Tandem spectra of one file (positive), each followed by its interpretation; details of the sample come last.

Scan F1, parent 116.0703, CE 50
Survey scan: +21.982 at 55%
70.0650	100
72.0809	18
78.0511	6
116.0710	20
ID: C5H10NO2+; most likely C5H9NO2 as [M+H]+. No structure assigned. Class: Carboxylic acids and derivatives. RT 6.5 min.
Structure candidates for C5H9NO2 [M+H]+, most likely first: Proline, O=C(O)C1CCCN1 (0.37); something else (0.63)
Fragment ions: 116.0710 C5H10NO2+ precursor; 72.0809 C4H10N+ (loss of CO2); 70.0650 C4H8N+ (loss of CH2O2)

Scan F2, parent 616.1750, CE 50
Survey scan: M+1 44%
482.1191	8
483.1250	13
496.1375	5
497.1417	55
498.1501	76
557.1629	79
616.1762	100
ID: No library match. Tentative formulas, best first: C24H36NNaO14P+ (100% of fragment height). RT 6.5 min.

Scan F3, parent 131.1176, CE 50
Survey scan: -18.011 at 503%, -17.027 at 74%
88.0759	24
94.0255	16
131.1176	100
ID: Composition C6H15N2O+; not identified further. A better scan would help confirm this. RT 6.5 min.
Fragment ions: 131.1176 C6H15N2O+ precursor; 88.0759 C4H10NO+ (loss of C2H5N)

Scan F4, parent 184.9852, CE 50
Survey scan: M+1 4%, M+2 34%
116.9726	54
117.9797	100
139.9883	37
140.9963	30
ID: Likely inorganic or metal-containing ion. RT 6.5 min.

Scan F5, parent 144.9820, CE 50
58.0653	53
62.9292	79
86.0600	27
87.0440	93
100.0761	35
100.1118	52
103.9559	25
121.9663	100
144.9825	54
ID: Likely inorganic or metal-containing ion. A better scan would help confirm this. The spectrum may be mixed. RT 6.5 min.

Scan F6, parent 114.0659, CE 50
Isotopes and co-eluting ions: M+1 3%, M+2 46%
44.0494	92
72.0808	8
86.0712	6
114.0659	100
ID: [M+H]+ of C4H7N3O, probably Creatinine, CN1CC(=O)NC1=N. Class: Carboxylic acids and derivatives. RT 6.5 min.
Structure candidates for C4H7N3O [M+H]+, most likely first: Creatinine, CN1CC(=O)NC1=N (0.87); something else (0.13)
Fragment ions: 114.0659 C4H8N3O+ precursor; 86.0712 C3H8N3+ (loss of CO); 44.0494 C2H6N+ (loss of C2H2N2O)

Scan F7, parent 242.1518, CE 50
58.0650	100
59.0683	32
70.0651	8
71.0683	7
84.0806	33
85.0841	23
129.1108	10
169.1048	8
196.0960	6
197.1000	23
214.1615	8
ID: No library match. Formula: undetermined. Low-mass fragments fit 84.0806 C5H10N+, 70.0651 C4H8N+, 58.0650 C3H8N+. Often a marker: 84.0806 (lysine or pipecolate immonium); isomers are possible. The spectrum may be mixed. RT 6.6 min.

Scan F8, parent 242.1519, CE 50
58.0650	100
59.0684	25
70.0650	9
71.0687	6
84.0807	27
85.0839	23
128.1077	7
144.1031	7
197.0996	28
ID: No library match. Formula: undetermined. Low-mass fragments fit 84.0807 C5H10N+, 70.0650 C4H8N+, 58.0650 C3H8N+. Often a marker: 84.0807 (lysine or pipecolate immonium); isomers are possible. The spectrum may be mixed. RT 6.5 min.

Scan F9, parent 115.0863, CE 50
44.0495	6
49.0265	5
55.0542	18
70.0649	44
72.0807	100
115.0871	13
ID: C5H11N2O+; most likely C5H10N2O as [M+H]+. No structure assigned. The spectrum may be mixed. RT 6.6 min.
Fragment ions: 115.0871 C5H11N2O+ precursor; 72.0807 C4H10N+ (loss of HNCO); 70.0649 C4H8N+ (loss of CH3NO); 55.0542 C4H7+ (loss of CH4N2O); 44.0495 C2H6N+ (loss of C3H5NO)

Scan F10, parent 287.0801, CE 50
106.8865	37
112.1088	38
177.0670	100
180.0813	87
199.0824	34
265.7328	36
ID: Ion formula probably C9H21O6P2+. A better scan would help confirm this. RT 6.5 min.

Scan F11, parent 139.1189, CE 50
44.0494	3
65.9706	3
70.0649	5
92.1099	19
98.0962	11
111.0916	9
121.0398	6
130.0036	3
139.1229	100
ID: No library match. Formula: undetermined. Low-mass fragments fit 44.0494 C2H6N+. The spectrum may be mixed. RT 6.5 min.

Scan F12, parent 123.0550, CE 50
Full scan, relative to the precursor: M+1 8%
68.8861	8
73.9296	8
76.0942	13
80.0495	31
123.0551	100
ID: C6H7N2O+; most likely C6H6N2O as [M+H]+. No structure assigned. RT 6.5 min.
Structure candidates for C6H6N2O [M+H]+, most likely first: Nicotinamide, NC(=O)c1cccnc1 (0.43); Isonicotinamide, NC(=O)c1ccncc1 (0.10); 4H-pyrrolo[1,2-e][1,2,5]oxadiazine, C1=NOc2cccn2C1 (0.06); something else (0.41)
Fragment ions: 123.0551 C6H7N2O+ precursor; 80.0495 C5H6N+ (loss of HNCO)

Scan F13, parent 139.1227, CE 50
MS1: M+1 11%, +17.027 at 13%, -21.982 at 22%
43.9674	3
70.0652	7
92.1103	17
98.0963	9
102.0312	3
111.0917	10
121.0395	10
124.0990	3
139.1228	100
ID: Composition C8H15N2+; not identified further. RT 6.5 min.

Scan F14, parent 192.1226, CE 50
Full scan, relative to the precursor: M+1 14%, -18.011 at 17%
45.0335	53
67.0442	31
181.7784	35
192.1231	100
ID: Ion formula probably C8H18NO4+. RT 6.5 min.

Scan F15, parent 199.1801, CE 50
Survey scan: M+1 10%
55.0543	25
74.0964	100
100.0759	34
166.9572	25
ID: [M+H]+ of C11H22N2O; best candidate, uncertain: 3-cyclohexyl-1,1-diethylurea, CCN(CC)C(=O)NC1CCCCC1. Class: Organic carbonic acids and derivatives. RT 6.5 min.
Structure candidates for C11H22N2O [M+H]+, most likely first: 3-cyclohexyl-1,1-diethylurea, CCN(CC)C(=O)NC1CCCCC1 (0.54); something else (0.46)
Fragment ions: 100.0759 C5H10NO+ (loss of C6H13N); 74.0964 C4H12N+; 55.0543 C4H7+

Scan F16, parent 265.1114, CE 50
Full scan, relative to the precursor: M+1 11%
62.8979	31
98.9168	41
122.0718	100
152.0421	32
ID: Ion formula probably C12H17N4OS+. A better scan would help confirm this. Much of the strong signal is not assigned to this ion. RT 6.5 min.

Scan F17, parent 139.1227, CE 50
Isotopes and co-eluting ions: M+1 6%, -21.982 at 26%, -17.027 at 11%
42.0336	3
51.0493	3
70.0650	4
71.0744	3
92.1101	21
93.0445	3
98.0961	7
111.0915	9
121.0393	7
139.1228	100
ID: Composition C8H15N2+; not identified further. RT 6.5 min.

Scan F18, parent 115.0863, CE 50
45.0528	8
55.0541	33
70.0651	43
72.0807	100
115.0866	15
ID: C5H11N2O+; most likely C5H10N2O as [M+H]+. No structure assigned. The spectrum may be mixed. RT 6.5 min.
Fragment ions: 115.0866 C5H11N2O+ precursor; 72.0807 C4H10N+ (loss of HNCO); 70.0651 C4H8N+ (loss of CH3NO); 55.0541 C4H7+ (loss of CH4N2O)

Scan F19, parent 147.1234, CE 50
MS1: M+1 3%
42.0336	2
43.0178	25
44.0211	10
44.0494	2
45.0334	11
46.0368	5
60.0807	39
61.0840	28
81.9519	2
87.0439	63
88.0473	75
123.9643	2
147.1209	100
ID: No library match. Formula: undetermined. Low-mass fragments fit 60.0807 C3H10N+. RT 6.5 min.

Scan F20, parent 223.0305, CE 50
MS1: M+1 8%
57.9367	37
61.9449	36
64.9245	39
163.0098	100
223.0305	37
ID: Likely inorganic or metal-containing ion. RT 6.6 min.

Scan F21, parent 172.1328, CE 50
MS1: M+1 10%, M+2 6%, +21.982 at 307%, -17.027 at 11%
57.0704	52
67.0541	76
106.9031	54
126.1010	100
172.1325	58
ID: Composition C9H18NO2+; not identified further. RT 6.5 min.

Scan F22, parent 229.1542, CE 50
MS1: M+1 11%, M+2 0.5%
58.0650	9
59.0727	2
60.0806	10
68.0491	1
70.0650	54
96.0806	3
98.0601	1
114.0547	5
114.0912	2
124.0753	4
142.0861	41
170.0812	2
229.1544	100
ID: [M]+ of C11H21N2O3; best candidate, uncertain: Tmap, CC(C(=O)N1CCCC1C(=O)[O-])[N+](C)(C)C. Class: Carboxylic acids and derivatives. RT 6.6 min.
Structure candidates for C11H20N2O3 [M]+, most likely first: Tmap, CC(C(=O)N1CCCC1C(=O)[O-])[N+](C)(C)C (0.70); something else (0.30)
Fragment ions: 229.1544 C11H21N2O3+ precursor; 142.0861 C7H12NO2+ (loss of C4H9NO); 124.0753 C7H10NO+; 114.0912 C6H12NO+; 114.0547 C5H8NO2+; 96.0806 C6H10N+; 70.0650 C4H8N+; 60.0806 C3H10N+; 58.0650 C3H8N+

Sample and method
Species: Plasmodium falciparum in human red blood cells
MS platform: Thermo Orbitrap Exploris 240
Time: 12 h
Strain: PfD7-GFP
Dose: 41 µM
Material: red blood cells
Health: infected
Sample: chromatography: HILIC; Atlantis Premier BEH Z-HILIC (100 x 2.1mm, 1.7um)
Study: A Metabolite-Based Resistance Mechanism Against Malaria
